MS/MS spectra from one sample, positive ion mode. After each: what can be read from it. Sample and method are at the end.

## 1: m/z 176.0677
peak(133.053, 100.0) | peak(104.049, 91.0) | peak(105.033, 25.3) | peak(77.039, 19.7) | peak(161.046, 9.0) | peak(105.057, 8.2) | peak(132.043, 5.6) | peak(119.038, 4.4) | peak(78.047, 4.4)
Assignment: Low-mass fragments fit 104.049 C7H6N+, 77.039 C6H5+. Eluted at 2.3 min.

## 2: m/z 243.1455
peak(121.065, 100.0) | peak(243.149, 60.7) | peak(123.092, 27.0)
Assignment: Low-mass fragments fit 123.092 C7H11N2+, 121.065 C8H9O+. Formula candidates: C10H19N4O3+, score 0.13. Eluted at 2.3 min.

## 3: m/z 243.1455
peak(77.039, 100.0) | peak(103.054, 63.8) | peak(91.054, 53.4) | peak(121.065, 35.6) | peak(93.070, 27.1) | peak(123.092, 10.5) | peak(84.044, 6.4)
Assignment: Low-mass fragments fit 123.092 C7H11N2+, 121.065 C8H9O+, 103.054 C8H7+, 93.070 C7H9+, 91.054 C7H7+, 84.044 C4H6NO+, 77.039 C6H5+. Possible markers: 91.054 (benzyl or tropylium). Formula candidates: C10H19N4O3+, score 0.17. Eluted at 2.3 min.

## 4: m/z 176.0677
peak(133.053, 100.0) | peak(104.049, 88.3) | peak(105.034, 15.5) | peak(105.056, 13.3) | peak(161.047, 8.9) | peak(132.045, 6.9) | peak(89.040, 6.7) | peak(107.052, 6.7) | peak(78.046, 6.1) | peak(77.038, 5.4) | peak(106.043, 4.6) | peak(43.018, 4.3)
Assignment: Low-mass fragments fit 104.049 C7H6N+, 77.038 C6H5+. Eluted at 2.3 min.

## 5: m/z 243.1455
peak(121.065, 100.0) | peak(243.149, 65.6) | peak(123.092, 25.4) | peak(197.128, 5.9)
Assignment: Low-mass fragments fit 123.092 C7H11N2+. Formula candidates: C10H19N4O3+, score 0.14. Eluted at 2.3 min.

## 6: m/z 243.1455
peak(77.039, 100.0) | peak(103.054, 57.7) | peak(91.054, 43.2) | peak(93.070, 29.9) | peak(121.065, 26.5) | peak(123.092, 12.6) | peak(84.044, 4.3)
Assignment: Low-mass fragments fit 123.092 C7H11N2+, 103.054 C8H7+, 93.070 C7H9+, 91.054 C7H7+, 77.039 C6H5+. Possible markers: 91.054 (benzyl or tropylium). Formula candidates: C10H19N4O3+, score 0.09. Eluted at 2.3 min.

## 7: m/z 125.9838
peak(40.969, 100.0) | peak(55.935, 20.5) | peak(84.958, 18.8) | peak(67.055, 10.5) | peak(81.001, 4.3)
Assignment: Reads as inorganic or metal-containing ion. Eluted at 2.3 min.

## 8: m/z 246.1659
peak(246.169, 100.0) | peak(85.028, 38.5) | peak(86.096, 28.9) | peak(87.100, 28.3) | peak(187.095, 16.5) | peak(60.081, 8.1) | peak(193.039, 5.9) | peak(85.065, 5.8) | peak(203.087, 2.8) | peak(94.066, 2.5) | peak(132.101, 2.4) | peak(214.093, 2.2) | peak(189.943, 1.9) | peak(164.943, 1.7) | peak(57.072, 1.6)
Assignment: Low-mass fragments fit 60.081 C3H10N+. Eluted at 2.3 min.

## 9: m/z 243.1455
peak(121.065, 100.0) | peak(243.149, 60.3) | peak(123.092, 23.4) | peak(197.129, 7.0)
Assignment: Low-mass fragments fit 123.092 C7H11N2+. Formula candidates: C10H19N4O3+, score 0.11. Eluted at 2.3 min.

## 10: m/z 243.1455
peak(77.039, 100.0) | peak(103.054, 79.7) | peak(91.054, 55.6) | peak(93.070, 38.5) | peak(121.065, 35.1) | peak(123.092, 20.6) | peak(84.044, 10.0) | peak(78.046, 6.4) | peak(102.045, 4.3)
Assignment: Low-mass fragments fit 123.092 C7H11N2+, 103.054 C8H7+, 93.070 C7H9+, 91.054 C7H7+, 84.044 C4H6NO+, 77.039 C6H5+. Possible markers: 91.054 (benzyl or tropylium). Eluted at 2.4 min.

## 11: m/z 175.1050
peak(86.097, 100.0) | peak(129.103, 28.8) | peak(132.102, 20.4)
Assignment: No annotation. Eluted at 2.4 min.

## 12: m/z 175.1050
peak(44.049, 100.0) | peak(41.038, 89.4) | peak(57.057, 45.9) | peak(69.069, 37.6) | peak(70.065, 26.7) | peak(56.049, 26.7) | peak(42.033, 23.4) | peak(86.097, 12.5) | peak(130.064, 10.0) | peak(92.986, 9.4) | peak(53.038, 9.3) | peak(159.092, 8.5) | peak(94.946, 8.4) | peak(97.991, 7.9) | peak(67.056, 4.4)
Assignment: Low-mass fragments fit 69.069 C5H9+, 53.038 C4H5+, 44.049 C2H6N+, 42.033 C2H4N+, 41.038 C3H5+. Eluted at 2.4 min.

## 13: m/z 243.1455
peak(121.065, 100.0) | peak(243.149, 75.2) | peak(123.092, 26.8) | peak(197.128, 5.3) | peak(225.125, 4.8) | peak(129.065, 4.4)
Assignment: Low-mass fragments fit 123.092 C7H11N2+. Formula candidates: C10H19N4O3+, score 0.12. Eluted at 2.4 min.

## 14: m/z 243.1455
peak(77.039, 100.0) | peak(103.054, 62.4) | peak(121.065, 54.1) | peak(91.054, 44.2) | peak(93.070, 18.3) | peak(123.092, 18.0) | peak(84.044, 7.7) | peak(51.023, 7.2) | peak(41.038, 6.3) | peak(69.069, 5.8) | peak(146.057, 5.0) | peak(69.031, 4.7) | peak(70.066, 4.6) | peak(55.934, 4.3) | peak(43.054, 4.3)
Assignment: Low-mass fragments fit 123.092 C7H11N2+, 121.065 C8H9O+, 103.054 C8H7+, 93.070 C7H9+, 91.054 C7H7+, 84.044 C4H6NO+, 77.039 C6H5+, 51.023 C4H3+, 41.038 C3H5+. Possible markers: 91.054 (benzyl or tropylium). Eluted at 2.4 min.

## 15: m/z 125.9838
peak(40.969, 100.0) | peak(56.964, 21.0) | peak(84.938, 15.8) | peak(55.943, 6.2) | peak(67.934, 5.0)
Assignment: Reads as inorganic or metal-containing ion. Eluted at 2.4 min.

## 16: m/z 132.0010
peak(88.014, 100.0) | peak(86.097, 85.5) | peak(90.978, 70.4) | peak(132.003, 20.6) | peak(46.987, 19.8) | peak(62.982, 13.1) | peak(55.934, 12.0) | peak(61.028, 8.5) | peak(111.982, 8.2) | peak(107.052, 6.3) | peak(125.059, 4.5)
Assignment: Reads as inorganic or metal-containing ion. This scan alone may not settle the call. Eluted at 2.4 min.

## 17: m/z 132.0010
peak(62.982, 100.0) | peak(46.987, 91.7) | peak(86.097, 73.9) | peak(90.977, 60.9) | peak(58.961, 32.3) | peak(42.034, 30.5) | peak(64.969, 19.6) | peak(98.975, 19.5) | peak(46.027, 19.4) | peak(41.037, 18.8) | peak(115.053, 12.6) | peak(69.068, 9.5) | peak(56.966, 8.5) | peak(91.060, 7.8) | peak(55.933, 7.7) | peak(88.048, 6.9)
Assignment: Reads as inorganic or metal-containing ion. This scan alone may not settle the call. Eluted at 2.4 min.

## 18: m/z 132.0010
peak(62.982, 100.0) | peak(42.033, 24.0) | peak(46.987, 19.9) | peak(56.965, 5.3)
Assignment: Reads as inorganic or metal-containing ion. Eluted at 2.4 min.

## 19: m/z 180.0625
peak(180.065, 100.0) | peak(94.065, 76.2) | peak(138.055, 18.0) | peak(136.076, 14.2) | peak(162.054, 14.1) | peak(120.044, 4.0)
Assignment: Low-mass fragments fit 94.065 C6H8N+. Formula candidates: C7H11NNaO3+, score 0.14. Eluted at 2.4 min.

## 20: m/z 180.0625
peak(77.039, 100.0) "C6H5+ (loss of CH6NNaO3)" | peak(94.065, 16.9) "C6H8N+ (loss of CH3NaO3)" | peak(43.018, 14.9) "C2H3O+ (loss of C5H8NNaO2)" | peak(93.057, 10.8) "C6H7N+•" | peak(51.023, 10.0) "C4H3+ (loss of C3H8NNaO3)" | peak(65.039, 6.0) "C5H5+ (loss of C2H6NNaO3)" | peak(92.049, 5.5) "C6H6N+ (loss of CH5NaO3)"
Assignment: Ion formula probably C7H11NNaO3+. This ion alone may not settle the call. Eluted at 2.4 min.

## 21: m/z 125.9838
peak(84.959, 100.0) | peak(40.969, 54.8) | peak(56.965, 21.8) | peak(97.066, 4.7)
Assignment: Reads as inorganic or metal-containing ion. This scan alone may not settle the call. Eluted at 2.4 min.

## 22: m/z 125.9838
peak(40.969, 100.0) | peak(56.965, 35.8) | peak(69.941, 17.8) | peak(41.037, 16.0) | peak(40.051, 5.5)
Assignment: Reads as inorganic or metal-containing ion. Eluted at 2.4 min.

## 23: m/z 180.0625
peak(77.039, 100.0) "C6H5+ (loss of CH6NNaO3)" | peak(94.065, 23.3) "C6H8N+ (loss of CH3NaO3)" | peak(43.018, 13.0) "C2H3O+ (loss of C5H8NNaO2)" | peak(93.057, 10.9) "C6H7N+•" | peak(51.022, 8.9) "C4H3+ (loss of C3H8NNaO3)" | peak(92.049, 8.4) "C6H6N+ (loss of CH5NaO3)" | peak(65.038, 7.8) "C5H5+ (loss of C2H6NNaO3)"
Assignment: Ion formula probably C7H11NNaO3+. This ion alone may not settle the call. Eluted at 2.4 min.

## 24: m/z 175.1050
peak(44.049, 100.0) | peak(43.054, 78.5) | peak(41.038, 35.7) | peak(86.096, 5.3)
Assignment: Low-mass fragments fit 41.038 C3H5+. Eluted at 2.4 min.

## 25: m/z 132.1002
peak(44.049, 100.0) "C2H6N+ (loss of C4H8O2)" | peak(86.096, 90.9) "C5H12N+ (loss of CH2O2)" | peak(62.982, 58.1) | peak(43.054, 39.2) "C3H7+ (loss of C3H7NO2)" | peak(88.013, 28.0) | peak(42.033, 21.0) "C2H4N+ (loss of C4H10O2)" | peak(90.978, 10.5) | peak(69.071, 7.5) | peak(46.986, 6.8) | peak(117.056, 6.6) | peak(41.039, 5.9) "C3H5+ (loss of C3H9NO2)" | peak(116.060, 4.4) | peak(80.049, 4.2) "C5H6N+ (loss of CH8O2)"
Assignment: C6H14NO2+; most likely C6H13NO2 as [M+H]+. No structure assigned. Likely class: Carboxylic acids and derivatives. Eluted at 2.4 min.
Structure candidates for C6H13NO2 [M+H]+, most likely first: Leucine, CC(C)CC(N)C(=O)O 15% | Isoleucine, CCC(C)C(N)C(=O)O 3% | something else 82%

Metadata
Species: Penicillium atrosanguineum
Acquired on: 6545 Q-TOF LC/MS
Preparation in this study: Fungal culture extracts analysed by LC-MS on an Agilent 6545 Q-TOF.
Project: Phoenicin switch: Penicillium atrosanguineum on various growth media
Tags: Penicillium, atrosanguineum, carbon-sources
